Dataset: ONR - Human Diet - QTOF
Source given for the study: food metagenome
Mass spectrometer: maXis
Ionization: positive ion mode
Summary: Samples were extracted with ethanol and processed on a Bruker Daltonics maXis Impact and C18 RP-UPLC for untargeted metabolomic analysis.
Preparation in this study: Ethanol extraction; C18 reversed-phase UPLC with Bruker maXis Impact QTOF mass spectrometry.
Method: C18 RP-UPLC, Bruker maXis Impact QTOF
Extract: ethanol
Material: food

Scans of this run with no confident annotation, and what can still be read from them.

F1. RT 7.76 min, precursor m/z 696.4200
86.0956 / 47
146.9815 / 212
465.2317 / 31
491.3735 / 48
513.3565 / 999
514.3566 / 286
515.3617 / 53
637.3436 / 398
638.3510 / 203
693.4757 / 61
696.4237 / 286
Likely formula C35H64NO9P ([M+Na]+, ion C35H64NNaO9P+).
Chance of each structure for C35H64NO9P [M+Na]+: CCCCCCCCCCCCCCCC(=O)OCC(COP(=O)([O-])OCC[N+](C)(C)C)OC(=O)CCCCCCc1ccco1 (in silico) (0.06) | not listed (0.94)
Fragment ions: 696.4237: C35H64NNaO9P+ precursor | 146.9815: C2H5NaO4P+

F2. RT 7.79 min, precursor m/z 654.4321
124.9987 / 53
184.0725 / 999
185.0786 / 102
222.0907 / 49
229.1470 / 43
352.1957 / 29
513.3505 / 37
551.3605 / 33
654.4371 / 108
Ion formula probably C32H65NO10P+. Likely class: Glycerophospholipids.
Fragment ions: 654.4371: C32H65NO10P+ precursor | 184.0725: C9H12O4+•

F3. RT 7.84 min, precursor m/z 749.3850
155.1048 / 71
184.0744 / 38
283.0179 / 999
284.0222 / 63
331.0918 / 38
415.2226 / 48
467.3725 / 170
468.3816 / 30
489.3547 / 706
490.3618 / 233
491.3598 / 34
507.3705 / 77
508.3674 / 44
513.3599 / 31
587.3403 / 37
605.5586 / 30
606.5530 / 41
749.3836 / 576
Ion formula probably C34H63NaO14P+.

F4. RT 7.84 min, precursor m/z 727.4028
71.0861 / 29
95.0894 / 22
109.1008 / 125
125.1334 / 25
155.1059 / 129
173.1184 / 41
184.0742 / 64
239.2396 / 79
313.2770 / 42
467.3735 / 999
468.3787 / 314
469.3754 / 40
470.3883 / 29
Probably PI 25:1;O, C34H63O14P, as [M+H]+.
Fragment ions: 467.3735: C28H51O5+ | 173.1184: C9H17O3+ | 109.1008: C8H13+

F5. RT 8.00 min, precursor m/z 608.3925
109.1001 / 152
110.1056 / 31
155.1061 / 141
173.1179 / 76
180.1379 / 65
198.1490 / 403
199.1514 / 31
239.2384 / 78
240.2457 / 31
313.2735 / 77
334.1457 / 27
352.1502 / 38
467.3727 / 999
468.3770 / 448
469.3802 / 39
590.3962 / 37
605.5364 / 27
Probably PE 25:1;O, C30H58NO9P, as [M+H]+.
Fragment ions: 467.3727: C28H51O5+ | 313.2735: C19H37O3+ | 239.2384: C16H31O+ | 198.1490: C11H20NO2+ | 180.1379: C11H18NO+ | 173.1179: C9H17O3+ | 155.1061: C9H15O2+

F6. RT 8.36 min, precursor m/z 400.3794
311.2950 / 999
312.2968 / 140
[M]+ of C24H50NO3; a weak lead is 2-hydroxyethyl-dimethyl-(2-octadecanoyloxyethyl)azanium, CCCCCCCCCCCCCCCCCC(=O)OCC[N+](C)(C)CCO or something close to it.
Chance of each structure for C24H50NO3 [M]+: 2-hydroxyethyl-dimethyl-(2-octadecanoyloxyethyl)azanium, CCCCCCCCCCCCCCCCCC(=O)OCC[N+](C)(C)CCO (0.59) | not listed (0.41)
Fragment ions: 311.2950: C20H39O2+ (C4H11NO lost)

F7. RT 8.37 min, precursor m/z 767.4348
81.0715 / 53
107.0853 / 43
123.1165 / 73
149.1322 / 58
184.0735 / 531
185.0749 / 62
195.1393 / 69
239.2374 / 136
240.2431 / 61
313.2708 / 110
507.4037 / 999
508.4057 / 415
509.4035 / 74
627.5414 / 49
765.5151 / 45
Small ions: 149.1322 C11H17+, 123.1165 C9H15+.

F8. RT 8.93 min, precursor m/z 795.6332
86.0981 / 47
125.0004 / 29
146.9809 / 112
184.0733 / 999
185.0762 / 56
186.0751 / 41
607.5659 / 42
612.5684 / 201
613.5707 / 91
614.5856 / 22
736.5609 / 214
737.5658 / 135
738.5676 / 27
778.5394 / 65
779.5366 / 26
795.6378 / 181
Ion formula probably C44H89N2NaO6P+.
Fragment ions: 795.6378: C44H89N2NaO6P+ precursor | 736.5609: C41H80NNaO6P+ (C3H9N lost) | 612.5684: C39H75NNaO2+

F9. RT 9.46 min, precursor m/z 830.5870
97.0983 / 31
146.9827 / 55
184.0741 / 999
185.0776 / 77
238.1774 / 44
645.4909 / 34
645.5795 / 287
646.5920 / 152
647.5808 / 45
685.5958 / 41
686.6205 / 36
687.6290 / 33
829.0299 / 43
Ion formula probably C45H85NO10P+. A better scan would help confirm this.
Fragment ions: 647.5808: C38H79O7+ | 646.5920: C38H81NO4P+ | 184.0741: C5H15NO4P+

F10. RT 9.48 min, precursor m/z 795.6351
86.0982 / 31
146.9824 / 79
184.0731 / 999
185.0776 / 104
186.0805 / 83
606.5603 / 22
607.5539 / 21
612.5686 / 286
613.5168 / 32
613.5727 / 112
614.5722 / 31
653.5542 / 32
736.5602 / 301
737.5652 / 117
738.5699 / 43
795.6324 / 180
Ion formula probably C44H89N2NaO6P+.
Fragment ions: 795.6324: C44H89N2NaO6P+ precursor | 736.5602: C41H80NNaO6P+ (C3H9N lost) | 612.5686: C39H75NNaO2+ | 146.9824: C2H5NaO4P+

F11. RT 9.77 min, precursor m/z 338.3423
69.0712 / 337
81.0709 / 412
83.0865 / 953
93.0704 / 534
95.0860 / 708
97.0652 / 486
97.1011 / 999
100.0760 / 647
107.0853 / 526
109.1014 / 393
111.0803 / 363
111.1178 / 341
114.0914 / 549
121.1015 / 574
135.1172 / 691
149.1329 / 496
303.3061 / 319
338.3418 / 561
Likely formula C22H43NO ([M+H]+, ion C22H44NO+).
Fragment ions: 338.3418: C22H44NO+ precursor | 303.3061: C22H39+ (H2O + NH3 lost) | 149.1329: C11H17+ | 135.1172: C10H15+ | 121.1015: C9H13+ | 114.0914: C6H12NO+ | 111.1178: C8H15+ | 111.0803: C7H11O+ | 109.1014: C8H13+ | 107.0853: C8H11+ | 100.0760: C5H10NO+ | 97.1011: C7H13+ | 97.0652: C6H9O+ | 95.0860: C7H11+ | 93.0704: C7H9+ | 83.0865: C6H11+ | 81.0709: C6H9+

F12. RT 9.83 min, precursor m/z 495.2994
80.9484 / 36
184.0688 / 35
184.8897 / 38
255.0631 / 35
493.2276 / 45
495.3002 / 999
Composition C29H45NaO3P+; not identified further. This ion alone may not settle the call.

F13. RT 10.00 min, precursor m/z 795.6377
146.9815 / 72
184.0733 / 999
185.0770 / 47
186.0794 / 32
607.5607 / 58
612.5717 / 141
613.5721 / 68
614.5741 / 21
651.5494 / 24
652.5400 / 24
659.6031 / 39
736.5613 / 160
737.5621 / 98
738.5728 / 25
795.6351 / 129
Ion formula probably C44H89N2NaO6P+.
Fragment ions: 795.6351: C44H89N2NaO6P+ precursor | 736.5613: C41H80NNaO6P+ (C3H9N lost) | 146.9815: C2H5NaO4P+

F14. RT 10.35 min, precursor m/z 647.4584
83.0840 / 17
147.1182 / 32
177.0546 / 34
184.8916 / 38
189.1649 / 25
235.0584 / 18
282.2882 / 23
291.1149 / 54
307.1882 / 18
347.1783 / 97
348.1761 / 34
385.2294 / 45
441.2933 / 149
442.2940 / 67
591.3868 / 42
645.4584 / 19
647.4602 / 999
Tentatively Irgafos 168, CC(C)(C)c1ccc(OP(Oc2ccc(C(C)(C)C)cc2C(C)(C)C)Oc2ccc(C(C)(C)C)cc2C(C)(C)C)c(C(C)(C)C)c1 (C42H63O3P, [M+H]+). Likely class: Benzene and substituted derivatives. A better scan would help confirm this.
Chance of each structure for C42H63O3P [M+H]+: Irgafos 168, CC(C)(C)c1ccc(OP(Oc2ccc(C(C)(C)C)cc2C(C)(C)C)Oc2ccc(C(C)(C)C)cc2C(C)(C)C)c(C(C)(C)C)c1 (0.56) | tris(2,6-ditert-butylphenyl) phosphite, CC(C)(C)c1cccc(C(C)(C)C)c1OP(Oc1c(C(C)(C)C)cccc1C(C)(C)C)Oc1c(C(C)(C)C)cccc1C(C)(C)C (0.06) | tris[2,4-bis(2-methylpropyl)phenyl] phosphite, CC(C)Cc1ccc(OP(Oc2ccc(CC(C)C)cc2CC(C)C)Oc2ccc(CC(C)C)cc2CC(C)C)c(CC(C)C)c1 (0.03) | not listed (0.35)
Fragment ions: 347.1783: C20H28O3P+ | 291.1149: C16H20O3P+ | 189.1649: C14H21+

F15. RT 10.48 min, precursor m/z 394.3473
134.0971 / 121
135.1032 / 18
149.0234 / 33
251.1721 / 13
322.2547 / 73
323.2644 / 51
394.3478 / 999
Tentatively DODPA, CC(C)(C)CC(C)(C)c1ccc(Nc2ccc(C(C)(C)CC(C)(C)C)cc2)cc1 (C28H43N, [M+H]+). Likely class: Benzene and substituted derivatives. A better scan would help confirm this.
Chance of each structure for C28H43N [M+H]+: DODPA, CC(C)(C)CC(C)(C)c1ccc(Nc2ccc(C(C)(C)CC(C)(C)C)cc2)cc1 (0.61) | CCCCCC(C)(C)c1ccc(Nc2ccc(C(C)(C)CCCCC)cc2)cc1 (0.13) | not listed (0.26)
Fragment ions: 394.3478: C28H44N+ precursor | 322.2547: C23H32N+ (C5H12 lost) | 134.0971: C9H12N+

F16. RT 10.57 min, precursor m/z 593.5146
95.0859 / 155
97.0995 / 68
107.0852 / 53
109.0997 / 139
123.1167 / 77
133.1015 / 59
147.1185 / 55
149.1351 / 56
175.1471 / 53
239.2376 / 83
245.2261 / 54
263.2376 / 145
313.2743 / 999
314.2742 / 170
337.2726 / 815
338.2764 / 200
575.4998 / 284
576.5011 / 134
Ion formula probably C37H69O5+. This ion alone may not settle the call.

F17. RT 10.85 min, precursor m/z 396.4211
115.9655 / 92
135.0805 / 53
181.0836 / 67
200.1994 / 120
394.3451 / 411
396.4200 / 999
Ion formula probably C26H54NO+. A better scan would help confirm this.

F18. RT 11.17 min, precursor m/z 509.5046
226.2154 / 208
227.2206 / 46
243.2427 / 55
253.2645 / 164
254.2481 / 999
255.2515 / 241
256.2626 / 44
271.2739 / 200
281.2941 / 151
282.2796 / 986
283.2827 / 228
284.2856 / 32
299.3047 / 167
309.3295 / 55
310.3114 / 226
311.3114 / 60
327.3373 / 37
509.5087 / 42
[M+H]+ of C32H64N2O2; a weak lead is N-[2-(tetradecanoylamino)ethyl]hexadecanamide, CCCCCCCCCCCCCCCC(=O)NCCNC(=O)CCCCCCCCCCCCC or something close to it. Likely class: Fatty Acyls.
Chance of each structure for C32H64N2O2 [M+H]+: N-[2-(tetradecanoylamino)ethyl]hexadecanamide, CCCCCCCCCCCCCCCC(=O)NCCNC(=O)CCCCCCCCCCCCC (0.50) | not listed (0.50)
Fragment ions: 509.5087: C32H65N2O2+ precursor | 310.3114: C20H40NO+ | 282.2796: C18H36NO+ | 271.2739: C16H35N2O+ | 254.2481: C16H32NO+ | 253.2645: C16H33N2+ | 243.2427: C14H31N2O+

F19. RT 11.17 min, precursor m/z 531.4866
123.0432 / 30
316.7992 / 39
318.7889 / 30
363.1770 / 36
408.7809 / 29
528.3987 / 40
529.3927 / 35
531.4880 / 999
Composition C32H64N2NaO2+; not identified further. This ion alone may not settle the call.

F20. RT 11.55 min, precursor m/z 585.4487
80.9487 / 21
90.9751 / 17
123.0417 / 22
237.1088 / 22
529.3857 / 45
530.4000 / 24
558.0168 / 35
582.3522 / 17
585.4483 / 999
Ion formula probably C35H62NaO5+. A better scan would help confirm this.

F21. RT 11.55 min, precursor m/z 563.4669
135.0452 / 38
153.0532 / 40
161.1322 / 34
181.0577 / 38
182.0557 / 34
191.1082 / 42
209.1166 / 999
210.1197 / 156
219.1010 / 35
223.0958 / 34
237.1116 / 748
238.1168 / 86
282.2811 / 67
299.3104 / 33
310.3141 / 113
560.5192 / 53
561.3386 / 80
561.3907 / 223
Ion formula probably C35H63O5+. This ion alone may not settle the call.

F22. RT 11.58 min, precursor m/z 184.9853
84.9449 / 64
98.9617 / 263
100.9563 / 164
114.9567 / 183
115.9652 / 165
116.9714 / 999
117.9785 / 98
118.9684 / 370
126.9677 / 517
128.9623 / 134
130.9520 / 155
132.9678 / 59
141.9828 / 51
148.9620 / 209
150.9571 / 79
Likely inorganic or metal-containing ion.

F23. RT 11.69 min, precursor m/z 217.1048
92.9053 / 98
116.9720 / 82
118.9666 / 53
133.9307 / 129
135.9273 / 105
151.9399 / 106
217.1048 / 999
Likely inorganic or metal-containing ion.

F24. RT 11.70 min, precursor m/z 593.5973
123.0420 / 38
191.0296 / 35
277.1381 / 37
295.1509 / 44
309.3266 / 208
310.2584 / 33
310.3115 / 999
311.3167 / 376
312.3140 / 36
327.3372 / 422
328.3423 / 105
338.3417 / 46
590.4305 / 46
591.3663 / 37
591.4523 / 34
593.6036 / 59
[M+H]+ of C38H76N2O2; a weak lead is CCCCCCCCCCCCCCCCCC(=O)NCCNC(=O)CCCCCCCCCCCCCCCCC or something close to it. Likely class: Fatty Acyls.
Chance of each structure for C38H76N2O2 [M+H]+: CCCCCCCCCCCCCCCCCC(=O)NCCNC(=O)CCCCCCCCCCCCCCCCC (0.63) | not listed (0.37)
Fragment ions: 593.6036: C38H77N2O2+ precursor | 338.3417: C22H44NO+ | 327.3372: C20H43N2O+ | 310.3115: C20H40NO+ | 309.3266: C20H41N2+

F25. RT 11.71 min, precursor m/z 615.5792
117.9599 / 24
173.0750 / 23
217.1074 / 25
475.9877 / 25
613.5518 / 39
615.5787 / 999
Composition C38H76N2NaO2+; not identified further. This ion alone may not settle the call.
